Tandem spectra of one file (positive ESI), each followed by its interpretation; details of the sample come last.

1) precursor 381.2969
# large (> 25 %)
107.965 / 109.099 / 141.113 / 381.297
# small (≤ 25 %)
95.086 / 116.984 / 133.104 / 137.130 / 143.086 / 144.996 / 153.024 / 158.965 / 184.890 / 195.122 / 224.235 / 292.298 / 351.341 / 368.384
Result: Ion formula probably C21H42NaO4+. Another ion of the same compound would help confirm this. Much of the strong signal is not assigned to this ion. RT 13.4 min.

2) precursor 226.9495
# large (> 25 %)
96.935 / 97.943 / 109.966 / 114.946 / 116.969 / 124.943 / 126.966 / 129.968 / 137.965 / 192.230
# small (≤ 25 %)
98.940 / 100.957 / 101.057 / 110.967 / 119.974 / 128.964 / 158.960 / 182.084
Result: Ion formula probably C5H7O4S3+. Much of the strong signal is not assigned to this ion. RT 13.3 min.

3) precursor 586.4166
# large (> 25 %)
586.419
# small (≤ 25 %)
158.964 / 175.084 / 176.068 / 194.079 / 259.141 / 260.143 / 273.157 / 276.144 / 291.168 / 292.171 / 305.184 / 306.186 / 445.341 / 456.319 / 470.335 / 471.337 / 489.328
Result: Ranked ion formulas (unconfirmed): C32H61NO6P+ (97% of fragment height). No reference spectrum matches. RT 13.5 min.

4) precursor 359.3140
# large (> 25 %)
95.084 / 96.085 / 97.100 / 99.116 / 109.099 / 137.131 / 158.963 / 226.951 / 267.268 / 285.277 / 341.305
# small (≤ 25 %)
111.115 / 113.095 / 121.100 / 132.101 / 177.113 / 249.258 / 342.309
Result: Ion C21H43O4+, likely [M+H]+ of C21H42O4; structure open. Confidence 0.75. RT 13.5 min.
Fragment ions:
  m/z 341.305 C21H41O3+ (H2O lost)
  m/z 285.277 C18H37O2+ (C3H6O2 lost)
  m/z 267.268 C18H35O+ (C3H8O3 lost)
  m/z 249.258 C18H33+
  m/z 137.131 C10H17+
  m/z 121.100 C9H13+
  m/z 113.095 C7H13O+
  m/z 111.115 C8H15+
  m/z 109.099 C8H13+
  m/z 99.116 C7H15+
  m/z 97.100 C7H13+
  m/z 95.084 C7H11+

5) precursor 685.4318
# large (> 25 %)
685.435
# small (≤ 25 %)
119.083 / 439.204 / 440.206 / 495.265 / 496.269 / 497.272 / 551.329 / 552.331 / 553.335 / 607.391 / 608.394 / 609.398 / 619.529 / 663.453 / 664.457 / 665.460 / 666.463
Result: Ion C42H63NaO4P+, likely [M+Na]+ of C42H63O4P; structure open. Confidence 0.78. RT 15.0 min.
Fragment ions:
  m/z 685.435 C42H63NaO4P+ precursor
  m/z 551.329 C34H48O4P+
  m/z 495.265 C30H40O4P+
Structure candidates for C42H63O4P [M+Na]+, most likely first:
  30% Tris(2,4-di-tert-butylphenyl)phosphate, CC(C)(C)c1ccc(OP(=O)(Oc2ccc(C(C)(C)C)cc2C(C)(C)C)Oc2ccc(C(C)(C)C)cc2C(C)(C)C)c(C(C)(C)C)c1
  70% not listed

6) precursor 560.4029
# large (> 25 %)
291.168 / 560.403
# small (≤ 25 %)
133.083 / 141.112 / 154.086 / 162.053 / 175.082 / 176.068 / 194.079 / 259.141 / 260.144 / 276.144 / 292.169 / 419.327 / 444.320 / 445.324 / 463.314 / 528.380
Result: Ranked ion formulas (unconfirmed): C30H59NO6P+ (95% of fragment height); C32H54N3O5+ (95% of fragment height). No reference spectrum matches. RT 13.4 min.

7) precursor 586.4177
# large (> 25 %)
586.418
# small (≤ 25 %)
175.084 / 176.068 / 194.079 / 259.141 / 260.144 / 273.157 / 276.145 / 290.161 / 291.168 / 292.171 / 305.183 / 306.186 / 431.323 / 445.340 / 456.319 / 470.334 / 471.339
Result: Ranked ion formulas (unconfirmed): C32H61NO6P+ (100% of fragment height). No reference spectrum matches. RT 13.5 min.

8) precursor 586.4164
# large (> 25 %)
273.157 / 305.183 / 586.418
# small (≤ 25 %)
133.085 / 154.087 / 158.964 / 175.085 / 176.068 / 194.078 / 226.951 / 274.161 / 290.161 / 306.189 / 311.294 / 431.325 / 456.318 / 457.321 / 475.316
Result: Ranked ion formulas (unconfirmed): C34H56N3O5+ (86% of fragment height). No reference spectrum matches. RT 13.3 min.

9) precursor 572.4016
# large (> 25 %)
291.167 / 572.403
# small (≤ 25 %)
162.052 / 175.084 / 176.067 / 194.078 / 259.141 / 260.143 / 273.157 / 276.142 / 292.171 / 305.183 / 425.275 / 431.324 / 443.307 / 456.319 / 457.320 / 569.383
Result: Ranked ion formulas (unconfirmed): C31H59NO6P+ (100% of fragment height). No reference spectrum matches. RT 13.1 min.

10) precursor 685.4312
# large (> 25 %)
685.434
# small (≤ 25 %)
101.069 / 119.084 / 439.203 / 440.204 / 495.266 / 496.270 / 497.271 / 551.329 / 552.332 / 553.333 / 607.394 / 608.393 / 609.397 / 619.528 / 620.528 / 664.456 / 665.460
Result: Ion C42H63NaO4P+, likely [M+Na]+ of C42H63O4P; structure open. Confidence 0.76. RT 14.9 min.
Fragment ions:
  m/z 685.434 C42H63NaO4P+ precursor
  m/z 551.329 C34H48O4P+
  m/z 495.266 C30H40O4P+
  m/z 439.203 C26H32O4P+
Structure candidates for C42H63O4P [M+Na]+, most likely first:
  30% Tris(2,4-di-tert-butylphenyl)phosphate, CC(C)(C)c1ccc(OP(=O)(Oc2ccc(C(C)(C)C)cc2C(C)(C)C)Oc2ccc(C(C)(C)C)cc2C(C)(C)C)c(C(C)(C)C)c1
  70% not listed

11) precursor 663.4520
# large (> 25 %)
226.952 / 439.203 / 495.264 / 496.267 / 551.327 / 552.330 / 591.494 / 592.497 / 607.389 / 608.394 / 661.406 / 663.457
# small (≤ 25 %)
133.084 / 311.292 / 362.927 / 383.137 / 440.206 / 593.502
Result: [M+H]+ of C42H63O4P; best candidate, uncertain: Tris(2,4-di-tert-butylphenyl)phosphate, CC(C)(C)c1ccc(OP(=O)(Oc2ccc(C(C)(C)C)cc2C(C)(C)C)Oc2ccc(C(C)(C)C)cc2C(C)(C)C)c(C(C)(C)C)c1. Likely class: Organic phosphoric acids and derivatives. Confidence 0.52. RT 14.8 min.
Fragment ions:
  m/z 607.389 C38H56O4P+ (C4H8 lost)
  m/z 551.327 C34H48O4P+
  m/z 495.264 C30H40O4P+
  m/z 439.203 C26H32O4P+
  m/z 383.137 C22H24O4P+
Structure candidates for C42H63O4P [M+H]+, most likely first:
  52% Tris(2,4-di-tert-butylphenyl)phosphate, CC(C)(C)c1ccc(OP(=O)(Oc2ccc(C(C)(C)C)cc2C(C)(C)C)Oc2ccc(C(C)(C)C)cc2C(C)(C)C)c(C(C)(C)C)c1
  6% tris(2,6-ditert-butylphenyl) phosphate, CC(C)(C)c1cccc(C(C)(C)C)c1OP(=O)(Oc1c(C(C)(C)C)cccc1C(C)(C)C)Oc1c(C(C)(C)C)cccc1C(C)(C)C
  3% tris(2,5-ditert-butylphenyl) phosphate, CC(C)(C)c1ccc(C(C)(C)C)c(OP(=O)(Oc2cc(C(C)(C)C)ccc2C(C)(C)C)Oc2cc(C(C)(C)C)ccc2C(C)(C)C)c1
  39% not listed

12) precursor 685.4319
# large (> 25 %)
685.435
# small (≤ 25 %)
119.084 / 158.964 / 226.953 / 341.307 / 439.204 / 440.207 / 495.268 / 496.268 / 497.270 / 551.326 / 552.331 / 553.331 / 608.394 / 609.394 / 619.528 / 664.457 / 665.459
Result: Ion C42H63NaO4P+, likely [M+Na]+ of C42H63O4P; structure open. RT 14.8 min.

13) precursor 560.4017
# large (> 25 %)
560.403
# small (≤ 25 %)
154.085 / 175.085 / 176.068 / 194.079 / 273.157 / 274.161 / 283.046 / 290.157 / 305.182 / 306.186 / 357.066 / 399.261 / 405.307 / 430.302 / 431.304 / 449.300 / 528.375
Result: Ranked ion formulas (unconfirmed): C30H59NO6P+ (94% of fragment height). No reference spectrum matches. RT 13.1 min.

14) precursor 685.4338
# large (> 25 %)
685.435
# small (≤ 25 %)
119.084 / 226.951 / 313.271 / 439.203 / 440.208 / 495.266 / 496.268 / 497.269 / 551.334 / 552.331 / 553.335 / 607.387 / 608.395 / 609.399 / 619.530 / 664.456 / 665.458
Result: Ion C42H63NaO4P+, likely [M+Na]+ of C42H63O4P; structure open. RT 14.8 min.

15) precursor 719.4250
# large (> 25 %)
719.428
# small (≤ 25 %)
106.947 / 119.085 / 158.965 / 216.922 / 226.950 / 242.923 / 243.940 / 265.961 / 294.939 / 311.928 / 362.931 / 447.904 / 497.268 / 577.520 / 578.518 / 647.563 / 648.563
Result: Ion formula probably C42H64KO7+. Another ion of the same compound would help confirm this. RT 13.9 min.

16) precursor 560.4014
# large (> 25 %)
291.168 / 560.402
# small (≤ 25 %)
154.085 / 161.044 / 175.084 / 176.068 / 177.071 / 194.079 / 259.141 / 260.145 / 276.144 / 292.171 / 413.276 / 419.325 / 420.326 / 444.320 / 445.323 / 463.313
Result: Ranked ion formulas (unconfirmed): C30H59NO6P+ (94% of fragment height); C32H54N3O5+ (93% of fragment height). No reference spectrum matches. RT 13.3 min.

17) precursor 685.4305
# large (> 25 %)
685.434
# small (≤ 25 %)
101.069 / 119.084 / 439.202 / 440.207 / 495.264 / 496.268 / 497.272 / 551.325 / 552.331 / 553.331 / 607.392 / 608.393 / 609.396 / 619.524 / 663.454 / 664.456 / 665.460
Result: Ion C42H63NaO4P+, likely [M+Na]+ of C42H63O4P; structure open. Confidence 0.77. RT 14.9 min.
Fragment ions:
  m/z 685.434 C42H63NaO4P+ precursor
  m/z 553.331 C32H51NaO4P+
  m/z 439.202 C26H32O4P+
  m/z 119.084 C9H11+
Structure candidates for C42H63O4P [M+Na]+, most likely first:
  30% Tris(2,4-di-tert-butylphenyl)phosphate, CC(C)(C)c1ccc(OP(=O)(Oc2ccc(C(C)(C)C)cc2C(C)(C)C)Oc2ccc(C(C)(C)C)cc2C(C)(C)C)c(C(C)(C)C)c1
  70% not listed

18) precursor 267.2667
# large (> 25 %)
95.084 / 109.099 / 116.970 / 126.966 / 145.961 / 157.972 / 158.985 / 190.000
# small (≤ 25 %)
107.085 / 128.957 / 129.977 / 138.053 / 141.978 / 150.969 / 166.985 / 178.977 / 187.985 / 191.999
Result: Ion formula probably C18H35O+. This scan alone may not settle the call. Much of the strong signal is not assigned to this ion. RT 13.5 min.

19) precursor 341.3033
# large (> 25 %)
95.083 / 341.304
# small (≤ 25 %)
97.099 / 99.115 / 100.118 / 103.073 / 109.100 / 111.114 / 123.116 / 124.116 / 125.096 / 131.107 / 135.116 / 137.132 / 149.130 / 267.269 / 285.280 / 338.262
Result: Ion formula probably C21H41O3+. Confidence 0.80. RT 13.5 min.
Fragment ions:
  m/z 341.304 C21H41O3+ precursor
  m/z 149.130 C11H17+
  m/z 137.132 C10H17+
  m/z 135.116 C10H15+
  m/z 131.107 C7H15O2+
  m/z 125.096 C8H13O+
  m/z 123.116 C9H15+
  m/z 111.114 C8H15+
  m/z 109.100 C8H13+
  m/z 103.073 C5H11O2+
  m/z 99.115 C7H15+
  m/z 97.099 C7H13+
  m/z 95.083 C7H11+

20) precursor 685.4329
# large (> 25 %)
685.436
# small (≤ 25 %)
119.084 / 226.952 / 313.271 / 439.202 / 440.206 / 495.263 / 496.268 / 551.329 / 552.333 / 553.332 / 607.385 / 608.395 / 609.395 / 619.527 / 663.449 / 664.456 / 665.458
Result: Ion C42H63NaO4P+, likely [M+Na]+ of C42H63O4P; structure open. Confidence 0.75. RT 14.8 min.
Fragment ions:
  m/z 685.436 C42H63NaO4P+ precursor
  m/z 551.329 C34H48O4P+
  m/z 439.202 C26H32O4P+
  m/z 119.084 C9H11+
Structure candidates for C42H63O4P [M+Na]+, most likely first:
  30% Tris(2,4-di-tert-butylphenyl)phosphate, CC(C)(C)c1ccc(OP(=O)(Oc2ccc(C(C)(C)C)cc2C(C)(C)C)Oc2ccc(C(C)(C)C)cc2C(C)(C)C)c(C(C)(C)C)c1
  70% not listed

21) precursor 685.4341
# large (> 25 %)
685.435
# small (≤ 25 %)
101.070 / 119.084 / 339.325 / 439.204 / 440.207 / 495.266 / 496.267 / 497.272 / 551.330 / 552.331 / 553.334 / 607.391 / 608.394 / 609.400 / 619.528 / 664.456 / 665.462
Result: Ion C42H63NaO4P+, likely [M+Na]+ of C42H63O4P; structure open. Confidence 0.77. RT 14.9 min.
Fragment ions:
  m/z 685.435 C42H63NaO4P+ precursor
  m/z 607.391 C38H56O4P+ (C4H7Na lost)
  m/z 551.330 C34H48O4P+
  m/z 495.266 C30H40O4P+
  m/z 439.204 C26H32O4P+
  m/z 119.084 C9H11+
Structure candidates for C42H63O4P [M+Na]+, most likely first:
  30% Tris(2,4-di-tert-butylphenyl)phosphate, CC(C)(C)c1ccc(OP(=O)(Oc2ccc(C(C)(C)C)cc2C(C)(C)C)Oc2ccc(C(C)(C)C)cc2C(C)(C)C)c(C(C)(C)C)c1
  70% not listed

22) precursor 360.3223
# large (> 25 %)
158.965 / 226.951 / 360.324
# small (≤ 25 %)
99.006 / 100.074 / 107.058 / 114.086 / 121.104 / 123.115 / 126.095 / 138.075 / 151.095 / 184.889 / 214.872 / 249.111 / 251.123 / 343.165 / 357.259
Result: Ion formula probably C22H43NNaO+. Another ion of the same compound would help confirm this. Much of the strong signal is not assigned to this ion. RT 14.3 min.

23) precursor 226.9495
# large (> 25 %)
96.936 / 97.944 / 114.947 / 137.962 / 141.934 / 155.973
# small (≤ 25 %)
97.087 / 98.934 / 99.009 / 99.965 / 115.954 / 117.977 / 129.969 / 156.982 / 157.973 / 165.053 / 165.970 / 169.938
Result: No confident formula. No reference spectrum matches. RT 13.8 min.

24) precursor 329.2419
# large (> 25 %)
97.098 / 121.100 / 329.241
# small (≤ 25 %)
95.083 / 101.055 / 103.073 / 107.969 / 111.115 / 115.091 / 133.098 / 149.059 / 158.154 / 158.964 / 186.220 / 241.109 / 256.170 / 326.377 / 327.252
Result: Fragments with one fitting formula: 158.154 C9H20NO+, 111.115 C8H15+. No confident formula. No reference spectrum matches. RT 14.1 min.

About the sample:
Organism or sample type: Xenorhabdus
Instrument: impact
Preparation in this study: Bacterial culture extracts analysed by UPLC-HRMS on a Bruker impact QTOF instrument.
Project: Xenorhabdus Photorhabdus GoetheUni
Repository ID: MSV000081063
